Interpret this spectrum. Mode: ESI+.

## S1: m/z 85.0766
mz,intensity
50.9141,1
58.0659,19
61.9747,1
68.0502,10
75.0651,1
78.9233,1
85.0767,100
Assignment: C4H9N2+; most likely C4H8N2 as [M+H]+. No structure assigned. Confidence 0.81. RT 24.6 min. Collision energy 35.
Fragment ions: 85.0767 = C4H9N2+ (precursor) | 68.0502 = C4H6N+ | 58.0659 = C3H8N+
Candidates for C4H8N2 [M+H]+, with the chance of each: Dimethylaminoacetonitrile, CN(C)CC#N, p=10% | something else, p=90%

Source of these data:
Instrument: Q Exactive
Preparation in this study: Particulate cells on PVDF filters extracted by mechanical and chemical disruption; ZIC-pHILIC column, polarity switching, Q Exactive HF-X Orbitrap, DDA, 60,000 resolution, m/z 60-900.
Treatment: 13C7,15N-labelled homarine
Material: marine particulate matter on filter
Method: HILIC positive mode DDA
Dose: 90 nM
Latitude and longitude as deposited: 48.15 N, 123.01 W
Setting: Puget Sound seawater, 8 m depth, summer
Time: 12 hours
Project: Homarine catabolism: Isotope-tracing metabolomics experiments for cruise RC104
